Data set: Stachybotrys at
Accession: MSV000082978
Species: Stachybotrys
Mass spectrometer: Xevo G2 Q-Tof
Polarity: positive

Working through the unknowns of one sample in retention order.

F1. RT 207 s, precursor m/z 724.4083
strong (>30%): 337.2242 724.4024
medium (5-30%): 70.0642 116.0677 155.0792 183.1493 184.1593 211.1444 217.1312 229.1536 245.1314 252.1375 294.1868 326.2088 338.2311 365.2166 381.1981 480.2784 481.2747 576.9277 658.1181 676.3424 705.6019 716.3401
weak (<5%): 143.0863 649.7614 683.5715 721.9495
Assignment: Fragments with one fitting formula: 143.0863 C11H11+, 70.0642 C4H8N+. Commonly read as 70.0642 (proline immonium), though other structures fit.

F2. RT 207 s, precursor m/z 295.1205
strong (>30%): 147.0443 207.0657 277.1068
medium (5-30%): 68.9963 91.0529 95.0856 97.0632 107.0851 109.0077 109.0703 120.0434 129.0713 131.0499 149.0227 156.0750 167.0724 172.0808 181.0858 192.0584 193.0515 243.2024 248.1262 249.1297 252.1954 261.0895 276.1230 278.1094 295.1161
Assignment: Ion formula probably C15H19O6+.

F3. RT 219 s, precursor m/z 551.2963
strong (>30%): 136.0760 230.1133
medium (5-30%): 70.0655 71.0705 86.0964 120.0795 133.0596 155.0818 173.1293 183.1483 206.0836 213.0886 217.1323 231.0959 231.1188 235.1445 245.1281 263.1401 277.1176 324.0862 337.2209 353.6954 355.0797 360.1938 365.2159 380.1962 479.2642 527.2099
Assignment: Fragments with one fitting formula: 136.0760 C8H10NO+, 86.0964 C5H12N+, 70.0655 C4H8N+. Commonly read as 136.0760 (tyrosine immonium), 70.0655 (proline immonium), though other structures fit.

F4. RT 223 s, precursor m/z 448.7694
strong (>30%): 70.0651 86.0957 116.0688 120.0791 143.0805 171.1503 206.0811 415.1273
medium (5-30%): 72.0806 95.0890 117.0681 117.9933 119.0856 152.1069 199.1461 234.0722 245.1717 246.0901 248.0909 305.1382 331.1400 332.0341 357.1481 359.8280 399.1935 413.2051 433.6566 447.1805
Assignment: Fragments with one fitting formula: 143.0805 C6H11N2O2+, 119.0856 C9H11+, 86.0957 C5H12N+, 72.0806 C4H10N+, 70.0651 C4H8N+. Commonly read as 86.0957 (leucine or isoleucine immonium), 70.0651 (proline immonium), though other structures fit.

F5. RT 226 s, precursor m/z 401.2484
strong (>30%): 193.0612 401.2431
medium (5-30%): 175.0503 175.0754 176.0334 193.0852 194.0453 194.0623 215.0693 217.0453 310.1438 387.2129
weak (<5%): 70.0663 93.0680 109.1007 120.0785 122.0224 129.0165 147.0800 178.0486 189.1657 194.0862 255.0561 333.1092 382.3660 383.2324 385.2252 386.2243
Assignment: C23H33N2O4+; most likely C23H32N2O4 as [M+H]+. No structure assigned. A better scan would help confirm this. Confidence 0.75.
Peaks: 109.1007 C8H13+; 122.0224 C6H4NO2+; 147.0800 C10H11O+; 175.0503 C9H7N2O2+; 175.0754 C11H11O2+; 176.0334 C9H6NO3+; 178.0486 C9H8NO3+; 193.0612 C9H9N2O3+; 193.0852 C11H13O3+; 194.0453 C9H8NO4+; 215.0693 C13H11O3+ (C10H22N2O lost); 383.2324 C23H31N2O3+ (H2O lost); 401.2431 precursor

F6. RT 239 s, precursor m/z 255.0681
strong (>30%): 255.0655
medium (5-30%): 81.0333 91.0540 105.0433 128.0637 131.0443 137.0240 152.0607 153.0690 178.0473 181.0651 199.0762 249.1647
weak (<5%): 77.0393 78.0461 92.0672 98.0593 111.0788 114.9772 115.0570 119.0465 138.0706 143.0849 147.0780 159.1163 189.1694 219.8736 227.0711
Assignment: [M+H]+ of C15H10O4; probably Daidzein, O=c1c(-c2ccc(O)cc2)coc2cc(O)ccc12 or a near isomer.

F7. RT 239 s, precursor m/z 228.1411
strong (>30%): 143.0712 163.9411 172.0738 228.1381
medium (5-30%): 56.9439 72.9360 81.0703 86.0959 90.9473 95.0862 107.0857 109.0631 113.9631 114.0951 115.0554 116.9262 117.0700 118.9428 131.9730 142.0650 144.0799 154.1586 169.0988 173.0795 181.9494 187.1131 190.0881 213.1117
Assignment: C15H18NO+; most likely C15H17NO as [M+H]+. No structure assigned. Much of the strong signal is not assigned to this ion.

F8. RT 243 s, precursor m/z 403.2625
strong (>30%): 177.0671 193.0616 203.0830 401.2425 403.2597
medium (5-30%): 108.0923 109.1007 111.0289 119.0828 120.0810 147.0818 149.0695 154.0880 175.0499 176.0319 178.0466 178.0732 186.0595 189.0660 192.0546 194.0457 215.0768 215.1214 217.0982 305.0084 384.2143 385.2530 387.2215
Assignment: C23H35N2O4+; most likely C23H34N2O4 as [M+H]+. No structure assigned.

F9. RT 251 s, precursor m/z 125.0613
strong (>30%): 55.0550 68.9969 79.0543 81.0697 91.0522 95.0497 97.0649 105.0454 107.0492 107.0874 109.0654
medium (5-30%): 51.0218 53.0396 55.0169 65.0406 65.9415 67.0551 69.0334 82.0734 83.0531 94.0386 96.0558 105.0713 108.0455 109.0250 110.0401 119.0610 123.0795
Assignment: The ion is C7H9O2+.

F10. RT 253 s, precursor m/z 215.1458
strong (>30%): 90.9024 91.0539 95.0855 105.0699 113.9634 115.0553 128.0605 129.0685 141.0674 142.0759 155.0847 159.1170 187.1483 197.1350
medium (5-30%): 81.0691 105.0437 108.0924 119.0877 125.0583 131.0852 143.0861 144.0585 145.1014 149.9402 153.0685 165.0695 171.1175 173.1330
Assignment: Neutral losses: CO to 187.1483, C2H2O to 173.1330. Fragments with one fitting formula: 171.1175 C13H15+, 95.0855 C7H11+, 81.0691 C6H9+.

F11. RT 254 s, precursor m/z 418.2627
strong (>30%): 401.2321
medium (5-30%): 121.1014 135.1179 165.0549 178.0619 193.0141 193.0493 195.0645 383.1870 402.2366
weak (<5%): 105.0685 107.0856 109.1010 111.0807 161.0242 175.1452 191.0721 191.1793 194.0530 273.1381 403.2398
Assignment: Ion formula probably C24H36NO5+. Confidence 0.87.
Peaks: 111.0807 C7H11O+; 121.1014 C9H13+; 165.0549 C9H9O3+; 191.1793 C14H23+; 193.0141 C9H5O5+; 193.0493 C10H9O4+; 195.0645 C10H11O4+; 401.2321 C24H33O5+ (NH3 lost)

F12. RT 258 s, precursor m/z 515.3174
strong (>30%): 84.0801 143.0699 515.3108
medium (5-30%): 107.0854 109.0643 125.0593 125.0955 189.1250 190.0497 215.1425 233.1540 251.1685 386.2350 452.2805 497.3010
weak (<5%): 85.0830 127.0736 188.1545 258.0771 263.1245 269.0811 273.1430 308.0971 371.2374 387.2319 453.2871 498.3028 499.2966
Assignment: Neutral losses: H2O to 497.3010. Fragments with one fitting formula: 107.0854 C8H11+, 84.0801 C5H10N+. Commonly read as 84.0801 (lysine or pipecolate immonium), though other structures fit.

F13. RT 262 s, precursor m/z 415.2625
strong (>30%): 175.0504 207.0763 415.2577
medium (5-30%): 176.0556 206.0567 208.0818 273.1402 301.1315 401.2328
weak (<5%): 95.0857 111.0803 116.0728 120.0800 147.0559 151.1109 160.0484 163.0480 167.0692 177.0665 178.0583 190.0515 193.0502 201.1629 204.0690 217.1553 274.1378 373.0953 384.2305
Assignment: Fragments with one fitting formula: 120.0800 C8H10N+, 95.0857 C7H11+.

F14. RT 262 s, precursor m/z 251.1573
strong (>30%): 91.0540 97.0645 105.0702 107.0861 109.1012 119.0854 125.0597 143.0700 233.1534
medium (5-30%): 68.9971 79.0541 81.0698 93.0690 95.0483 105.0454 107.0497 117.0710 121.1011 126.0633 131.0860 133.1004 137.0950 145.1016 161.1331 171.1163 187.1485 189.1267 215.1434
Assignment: Fragments with one fitting formula: 161.1331 C12H17+, 145.1016 C11H13+, 133.1004 C10H13+, 131.0860 C10H11+, 121.1011 C9H13+, 119.0854 C9H11+, 109.1012 C8H13+, 107.0861 C8H11+, 105.0702 C8H9+, 93.0690 C7H9+, 91.0540 C7H7+, 81.0698 C6H9+, 79.0541 C6H7+. Commonly read as 91.0540 (benzyl or tropylium), though other structures fit.

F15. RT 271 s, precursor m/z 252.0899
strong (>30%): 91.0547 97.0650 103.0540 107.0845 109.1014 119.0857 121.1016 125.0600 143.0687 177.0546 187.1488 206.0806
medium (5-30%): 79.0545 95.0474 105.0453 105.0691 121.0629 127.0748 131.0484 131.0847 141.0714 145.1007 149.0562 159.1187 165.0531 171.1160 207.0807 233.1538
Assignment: C12H14NO5+; most likely C12H13NO5 as [M+H]+. No structure assigned. Confidence 0.81.
Peaks: 79.0545 C6H7+ (C6H7NO5 lost); 91.0547 C7H7+ (C5H7NO5 lost); 97.0650 C6H9O+ (C6H5NO4 lost); 103.0540 C8H7+ (C4H7NO5 lost); 105.0691 C8H9+ (C4H5NO5 lost); 107.0845 C8H11+ (C4H3NO5 lost); 119.0857 C9H11+ (C3H3NO5 lost); 121.1016 C9H13+ (C3HNO5 lost); 125.0600 C7H9O2+ (C5H5NO3 lost); 127.0748 C7H11O2+ (C5H3NO3 lost); 131.0484 C9H7O+ (C3H7NO4 lost); 131.0847 C10H11+ (C2H3NO5 lost); 145.1007 C11H13+ (CHNO5 lost); 165.0531 C9H9O3+ (C3H5NO2 lost); 177.0546 C10H9O3+ (C2H5NO2 lost); 206.0806 C11H12NO3+ (CH2O2 lost)
Candidates for C12H13NO5 [M+H]+, with the chance of each: Prolipyrone C, CC(=CC(=O)NCC(=O)O)c1ccc(C)c(=O)o1 0.14; something else 0.86

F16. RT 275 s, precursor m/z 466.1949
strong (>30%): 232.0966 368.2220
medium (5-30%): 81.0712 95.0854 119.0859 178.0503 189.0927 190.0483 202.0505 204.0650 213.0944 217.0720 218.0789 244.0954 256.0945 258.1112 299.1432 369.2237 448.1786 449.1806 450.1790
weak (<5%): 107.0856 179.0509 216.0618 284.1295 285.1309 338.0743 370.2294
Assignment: Ion formula probably C23H32NO7S+. Confidence 0.60.
Peaks: 95.0854 C7H11+; 107.0856 C8H11+; 119.0859 C9H11+; 178.0503 C9H8NO3+; 189.0927 C9H17O2S+; 190.0483 C10H8NO3+; 202.0505 C11H8NO3+; 204.0650 C11H10NO3+; 213.0944 C11H17O2S+; 232.0966 C13H14NO3+; 244.0954 C14H14NO3+; 256.0945 C15H14NO3+; 258.1112 C15H16NO3+; 284.1295 C14H22NO3S+ (C9H10O4 lost); 299.1432 C22H19O+ (CH13NO6S lost); 368.2220 C23H30NO3+ (H2O4S lost); 448.1786 C23H30NO6S+ (H2O lost)

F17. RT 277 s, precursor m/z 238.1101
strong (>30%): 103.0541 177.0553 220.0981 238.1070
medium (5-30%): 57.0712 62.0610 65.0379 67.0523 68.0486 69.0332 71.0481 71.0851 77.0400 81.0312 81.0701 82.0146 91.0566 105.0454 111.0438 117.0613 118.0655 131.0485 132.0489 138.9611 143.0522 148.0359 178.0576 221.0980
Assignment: Ion formula probably C12H16NO4+. Confidence 0.87.
Peaks: 62.0610 C2H8NO+ (C10H8O3 lost); 65.0379 C5H5+ (C7H11NO4 lost); 68.0486 C4H6N+ (C8H10O4 lost); 69.0332 C4H5O+ (C8H11NO3 lost); 71.0481 C4H7O+ (C8H9NO3 lost); 71.0851 C5H11+ (C7H5NO4 lost); 81.0701 C6H9+ (C6H7NO4 lost); 103.0541 C8H7+ (C4H9NO4 lost); 111.0438 C6H7O2+ (C6H9NO2 lost); 118.0655 C8H8N+ (C4H8O4 lost); 131.0485 C9H7O+ (C3H9NO3 lost); 177.0553 C10H9O3+ (C2H7NO lost); 238.1070 precursor

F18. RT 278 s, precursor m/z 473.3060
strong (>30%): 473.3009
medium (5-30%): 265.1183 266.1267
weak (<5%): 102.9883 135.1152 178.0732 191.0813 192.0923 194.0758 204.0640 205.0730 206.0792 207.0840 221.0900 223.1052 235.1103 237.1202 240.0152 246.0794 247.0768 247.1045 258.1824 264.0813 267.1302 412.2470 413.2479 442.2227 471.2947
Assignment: Ion formula probably C27H41N2O5+. Confidence 0.80.
Peaks: 178.0732 C9H10N2O2+•; 191.0813 C10H11N2O2+; 204.0640 C11H10NO3+; 265.1183 C13H17N2O4+; 266.1267 C13H18N2O4+•; 412.2470 C25H34NO4+ (C2H7NO lost)

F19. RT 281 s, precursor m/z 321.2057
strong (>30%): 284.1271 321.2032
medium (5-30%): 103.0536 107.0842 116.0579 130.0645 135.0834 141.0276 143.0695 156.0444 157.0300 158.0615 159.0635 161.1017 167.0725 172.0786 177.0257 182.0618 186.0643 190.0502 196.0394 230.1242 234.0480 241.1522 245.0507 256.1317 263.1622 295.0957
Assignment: Fragments with one fitting formula: 130.0645 C9H8N+, 103.0536 C8H7+. Commonly read as 130.0645 (indole methylene), though other structures fit.
